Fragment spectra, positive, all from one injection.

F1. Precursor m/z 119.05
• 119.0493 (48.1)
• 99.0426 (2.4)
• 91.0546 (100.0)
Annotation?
Low-mass fragments fit 91.0546 C7H7+. Commonly read as 91.0546 (benzyl or tropylium), though other structures fit. Observed at 0.7 min.

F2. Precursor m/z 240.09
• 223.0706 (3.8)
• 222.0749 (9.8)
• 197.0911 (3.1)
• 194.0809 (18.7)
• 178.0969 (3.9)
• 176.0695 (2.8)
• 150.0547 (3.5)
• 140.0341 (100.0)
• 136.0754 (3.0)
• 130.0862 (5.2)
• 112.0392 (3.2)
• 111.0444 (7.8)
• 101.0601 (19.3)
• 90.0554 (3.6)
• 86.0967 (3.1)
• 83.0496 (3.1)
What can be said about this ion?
Low-mass fragments fit 130.0862 C6H12NO2+, 101.0601 C5H9O2+. Observed at 0.8 min.

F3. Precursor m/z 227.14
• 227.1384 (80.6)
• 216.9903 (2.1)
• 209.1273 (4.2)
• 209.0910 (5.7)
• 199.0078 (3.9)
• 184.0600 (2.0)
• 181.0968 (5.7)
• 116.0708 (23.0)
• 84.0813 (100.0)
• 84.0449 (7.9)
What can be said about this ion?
Low-mass fragments fit 116.0708 C5H10NO2+, 84.0813 C5H10N+, 84.0449 C4H6NO+. Commonly read as 84.0813 (lysine or pipecolate immonium), though other structures fit. Observed at 0.7 min.

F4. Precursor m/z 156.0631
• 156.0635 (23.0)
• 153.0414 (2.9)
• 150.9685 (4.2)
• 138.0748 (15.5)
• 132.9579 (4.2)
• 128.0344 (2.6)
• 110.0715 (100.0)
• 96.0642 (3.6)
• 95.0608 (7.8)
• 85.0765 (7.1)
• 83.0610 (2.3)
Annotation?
Unknown. Observed at 0.7 min.

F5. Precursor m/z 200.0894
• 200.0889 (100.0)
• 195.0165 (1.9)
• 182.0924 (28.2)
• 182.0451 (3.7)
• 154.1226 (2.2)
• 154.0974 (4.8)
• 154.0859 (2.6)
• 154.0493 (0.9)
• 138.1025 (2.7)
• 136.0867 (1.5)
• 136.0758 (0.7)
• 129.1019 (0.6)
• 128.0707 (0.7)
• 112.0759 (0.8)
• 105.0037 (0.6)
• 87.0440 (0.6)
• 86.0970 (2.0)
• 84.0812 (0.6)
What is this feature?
Low-mass fragments fit 154.0974 C7H12N3O+, 136.0867 C7H10N3+, 86.0970 C5H12N+. Observed at 0.7 min.

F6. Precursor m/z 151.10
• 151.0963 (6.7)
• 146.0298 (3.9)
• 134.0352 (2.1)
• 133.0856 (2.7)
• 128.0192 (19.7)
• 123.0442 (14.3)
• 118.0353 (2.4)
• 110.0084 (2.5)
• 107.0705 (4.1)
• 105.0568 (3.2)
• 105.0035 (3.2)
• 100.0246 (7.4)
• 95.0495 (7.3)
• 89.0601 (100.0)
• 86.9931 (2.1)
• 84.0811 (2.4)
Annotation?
Low-mass fragments fit 95.0495 C6H7O+. Observed at 0.8 min.

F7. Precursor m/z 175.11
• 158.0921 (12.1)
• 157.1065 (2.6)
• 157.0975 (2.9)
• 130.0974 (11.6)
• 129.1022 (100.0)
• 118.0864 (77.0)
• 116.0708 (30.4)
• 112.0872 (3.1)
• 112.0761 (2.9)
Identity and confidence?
No confident match or formula. Observed at 0.7 min.

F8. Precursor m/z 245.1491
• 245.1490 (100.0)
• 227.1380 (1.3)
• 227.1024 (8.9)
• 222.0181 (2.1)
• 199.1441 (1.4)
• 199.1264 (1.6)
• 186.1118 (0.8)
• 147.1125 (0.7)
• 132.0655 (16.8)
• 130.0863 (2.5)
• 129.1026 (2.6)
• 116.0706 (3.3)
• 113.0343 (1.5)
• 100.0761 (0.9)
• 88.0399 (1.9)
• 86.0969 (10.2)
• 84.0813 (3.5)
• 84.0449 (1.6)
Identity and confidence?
Low-mass fragments fit 132.0655 C5H10NO3+, 130.0863 C6H12NO2+, 129.1026 C6H13N2O+, 116.0706 C5H10NO2+, 113.0343 C4H5N2O2+, 100.0761 C5H10NO+, 88.0399 C3H6NO2+, 86.0969 C5H12N+, 84.0813 C5H10N+, 84.0449 C4H6NO+. Commonly read as 86.0969 (leucine or isoleucine immonium), 84.0813 (lysine or pipecolate immonium), though other structures fit. Observed at 0.8 min.

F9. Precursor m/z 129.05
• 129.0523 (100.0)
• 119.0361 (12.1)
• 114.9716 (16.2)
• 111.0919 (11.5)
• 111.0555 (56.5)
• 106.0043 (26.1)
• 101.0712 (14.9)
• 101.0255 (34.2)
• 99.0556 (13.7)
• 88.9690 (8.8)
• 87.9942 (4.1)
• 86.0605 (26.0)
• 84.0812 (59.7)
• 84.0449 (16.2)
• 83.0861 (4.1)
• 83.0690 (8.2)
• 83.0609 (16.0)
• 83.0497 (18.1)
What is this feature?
Low-mass fragments fit 83.0609 C4H7N2+. Observed at 0.7 min.

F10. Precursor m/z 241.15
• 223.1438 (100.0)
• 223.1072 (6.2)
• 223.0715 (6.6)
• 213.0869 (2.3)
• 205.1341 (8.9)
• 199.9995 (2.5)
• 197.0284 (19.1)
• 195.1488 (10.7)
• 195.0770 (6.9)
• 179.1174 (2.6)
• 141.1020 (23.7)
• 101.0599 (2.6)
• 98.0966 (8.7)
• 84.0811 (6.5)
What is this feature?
Low-mass fragments fit 98.0966 C6H12N+, 84.0811 C5H10N+. Observed at 0.8 min.

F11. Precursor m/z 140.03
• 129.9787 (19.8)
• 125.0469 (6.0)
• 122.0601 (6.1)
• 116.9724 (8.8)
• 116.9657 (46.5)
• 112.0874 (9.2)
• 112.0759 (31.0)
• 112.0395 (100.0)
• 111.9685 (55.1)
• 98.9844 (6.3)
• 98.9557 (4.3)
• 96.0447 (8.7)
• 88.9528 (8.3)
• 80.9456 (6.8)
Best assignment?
Likely inorganic or metal-containing ion. (p = 0.80). Observed at 0.8 min.

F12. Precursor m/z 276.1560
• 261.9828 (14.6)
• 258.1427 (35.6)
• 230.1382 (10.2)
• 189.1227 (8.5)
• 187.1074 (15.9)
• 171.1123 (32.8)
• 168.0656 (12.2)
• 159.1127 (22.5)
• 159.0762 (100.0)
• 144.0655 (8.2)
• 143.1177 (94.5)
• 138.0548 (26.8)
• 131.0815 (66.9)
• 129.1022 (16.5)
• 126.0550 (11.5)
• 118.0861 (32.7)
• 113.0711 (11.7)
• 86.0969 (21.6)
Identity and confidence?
Low-mass fragments fit 168.0656 C8H10NO3+, 159.1127 C7H15N2O2+, 159.0762 C6H11N2O3+, 144.0655 C6H10NO3+, 138.0548 C7H8NO2+, 131.0815 C5H11N2O2+, 129.1022 C6H13N2O+, 126.0550 C6H8NO2+, 118.0861 C5H12NO2+, 113.0711 C5H9N2O+, 86.0969 C5H12N+. Commonly read as 86.0969 (leucine or isoleucine immonium), though other structures fit. Observed at 0.8 min.

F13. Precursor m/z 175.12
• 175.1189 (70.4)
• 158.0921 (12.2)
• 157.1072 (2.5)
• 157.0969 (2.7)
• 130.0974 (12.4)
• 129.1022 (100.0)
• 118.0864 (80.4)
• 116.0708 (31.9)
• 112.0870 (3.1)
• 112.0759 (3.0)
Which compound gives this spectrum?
Low-mass fragments fit 158.0921 C6H12N3O2+, 130.0974 C5H12N3O+, 129.1022 C6H13N2O+, 118.0864 C5H12NO2+, 116.0708 C5H10NO2+. Observed at 0.7 min.

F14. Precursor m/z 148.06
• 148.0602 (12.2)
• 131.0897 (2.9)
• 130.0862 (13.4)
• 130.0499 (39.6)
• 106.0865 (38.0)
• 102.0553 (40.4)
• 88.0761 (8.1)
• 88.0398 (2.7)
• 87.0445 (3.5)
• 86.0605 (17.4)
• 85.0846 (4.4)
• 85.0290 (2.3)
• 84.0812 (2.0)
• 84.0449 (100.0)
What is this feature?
Low-mass fragments fit 130.0499 C5H8NO3+, 102.0553 C4H8NO2+, 88.0761 C4H10NO+, 86.0605 C4H8NO+, 84.0449 C4H6NO+. Commonly read as 84.0449 (glutamate or glutamine fragment), though other structures fit. Observed at 0.7 min.

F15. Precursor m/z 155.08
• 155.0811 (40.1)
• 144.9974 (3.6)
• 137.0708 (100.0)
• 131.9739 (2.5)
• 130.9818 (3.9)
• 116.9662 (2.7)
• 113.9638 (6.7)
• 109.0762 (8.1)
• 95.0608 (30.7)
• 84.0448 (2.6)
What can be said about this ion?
Low-mass fragments fit 137.0708 C7H9N2O+, 109.0762 C6H9N2+, 95.0608 C5H7N2+. Observed at 0.7 min.

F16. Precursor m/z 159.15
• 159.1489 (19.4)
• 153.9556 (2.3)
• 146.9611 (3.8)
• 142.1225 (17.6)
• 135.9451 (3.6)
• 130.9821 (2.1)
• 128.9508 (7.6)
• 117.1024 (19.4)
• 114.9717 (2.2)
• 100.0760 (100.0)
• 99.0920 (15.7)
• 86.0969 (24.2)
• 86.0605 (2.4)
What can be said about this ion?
Low-mass fragments fit 142.1225 C8H16NO+, 117.1024 C5H13N2O+, 100.0760 C5H10NO+, 99.0920 C5H11N2+, 86.0969 C5H12N+. Commonly read as 86.0969 (leucine or isoleucine immonium), though other structures fit. Observed at 0.7 min.

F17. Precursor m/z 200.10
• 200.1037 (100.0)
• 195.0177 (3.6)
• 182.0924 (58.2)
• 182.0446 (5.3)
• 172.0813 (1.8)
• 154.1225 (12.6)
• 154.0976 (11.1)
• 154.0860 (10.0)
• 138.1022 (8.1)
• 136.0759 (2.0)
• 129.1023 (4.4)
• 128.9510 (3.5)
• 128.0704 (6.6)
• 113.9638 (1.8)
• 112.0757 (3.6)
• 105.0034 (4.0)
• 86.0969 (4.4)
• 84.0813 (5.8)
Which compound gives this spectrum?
Low-mass fragments fit 129.1023 C6H13N2O+. Observed at 0.7 min.

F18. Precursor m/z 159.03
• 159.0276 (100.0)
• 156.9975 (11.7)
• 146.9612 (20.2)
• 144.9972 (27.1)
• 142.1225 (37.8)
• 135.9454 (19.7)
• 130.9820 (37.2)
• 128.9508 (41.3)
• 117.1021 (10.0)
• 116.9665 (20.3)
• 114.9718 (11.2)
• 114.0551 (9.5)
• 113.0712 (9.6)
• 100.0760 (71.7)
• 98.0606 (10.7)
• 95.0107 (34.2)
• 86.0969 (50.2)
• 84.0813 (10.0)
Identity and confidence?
Not annotated. Observed at 0.7 min.

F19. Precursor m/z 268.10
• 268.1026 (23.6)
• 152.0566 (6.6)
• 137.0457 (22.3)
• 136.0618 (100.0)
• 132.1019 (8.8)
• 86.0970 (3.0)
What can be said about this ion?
Unassigned. Observed at 0.7 min.

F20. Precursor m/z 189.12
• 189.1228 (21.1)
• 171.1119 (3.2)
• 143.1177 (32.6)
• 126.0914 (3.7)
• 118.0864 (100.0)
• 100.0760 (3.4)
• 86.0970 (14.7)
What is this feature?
Not annotated. Observed at 0.7 min.

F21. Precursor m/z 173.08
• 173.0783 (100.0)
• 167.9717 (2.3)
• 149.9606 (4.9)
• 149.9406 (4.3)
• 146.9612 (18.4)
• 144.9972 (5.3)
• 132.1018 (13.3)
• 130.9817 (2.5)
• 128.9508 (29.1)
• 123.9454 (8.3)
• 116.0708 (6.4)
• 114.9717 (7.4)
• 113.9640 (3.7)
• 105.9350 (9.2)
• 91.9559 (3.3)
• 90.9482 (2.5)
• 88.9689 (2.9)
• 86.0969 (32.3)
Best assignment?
Likely inorganic or metal-containing ion. A better scan would help confirm this. (p = 0.78). Observed at 0.7 min.

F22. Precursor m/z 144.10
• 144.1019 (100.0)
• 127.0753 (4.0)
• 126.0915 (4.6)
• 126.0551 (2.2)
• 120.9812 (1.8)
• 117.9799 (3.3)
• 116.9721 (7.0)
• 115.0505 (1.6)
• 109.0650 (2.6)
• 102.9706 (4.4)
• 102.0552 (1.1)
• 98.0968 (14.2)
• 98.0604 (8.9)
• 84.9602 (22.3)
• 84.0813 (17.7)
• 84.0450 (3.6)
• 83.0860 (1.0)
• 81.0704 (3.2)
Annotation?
Low-mass fragments fit 127.0753 C7H11O2+, 98.0604 C5H8NO+, 84.0450 C4H6NO+. Commonly read as 84.0450 (glutamate or glutamine fragment), though other structures fit. Observed at 0.7 min.

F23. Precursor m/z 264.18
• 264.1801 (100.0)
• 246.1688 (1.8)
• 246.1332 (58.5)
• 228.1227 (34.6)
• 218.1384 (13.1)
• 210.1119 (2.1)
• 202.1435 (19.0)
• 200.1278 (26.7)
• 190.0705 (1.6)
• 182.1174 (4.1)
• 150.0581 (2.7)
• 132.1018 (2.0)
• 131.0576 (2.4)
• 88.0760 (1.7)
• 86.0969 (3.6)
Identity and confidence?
Low-mass fragments fit 86.0969 C5H12N+. Observed at 0.8 min.

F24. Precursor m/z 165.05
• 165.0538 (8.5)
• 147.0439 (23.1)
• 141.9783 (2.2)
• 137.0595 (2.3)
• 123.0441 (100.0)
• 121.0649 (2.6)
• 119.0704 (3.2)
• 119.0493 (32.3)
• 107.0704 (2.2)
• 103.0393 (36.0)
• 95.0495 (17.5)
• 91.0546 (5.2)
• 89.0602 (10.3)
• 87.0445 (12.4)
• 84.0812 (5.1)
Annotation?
Low-mass fragments fit 91.0546 C7H7+, 87.0445 C4H7O2+. Observed at 0.8 min.

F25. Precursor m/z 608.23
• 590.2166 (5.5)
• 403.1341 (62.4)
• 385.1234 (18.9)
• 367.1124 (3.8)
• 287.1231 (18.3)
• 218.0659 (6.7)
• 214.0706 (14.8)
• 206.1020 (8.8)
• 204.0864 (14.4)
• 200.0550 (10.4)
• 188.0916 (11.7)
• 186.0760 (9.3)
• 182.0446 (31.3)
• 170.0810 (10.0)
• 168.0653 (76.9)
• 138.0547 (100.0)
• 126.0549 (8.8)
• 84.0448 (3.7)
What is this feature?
Low-mass fragments fit 126.0549 C6H8NO2+. Observed at 0.8 min.

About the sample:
Organism: Homo sapiens
Mass spectrometer: Q Exactive
Material: feces
Method: Q Exactive
Project: AMG SeedGrant
Keywords: fecal, American gut, uk gut
Repository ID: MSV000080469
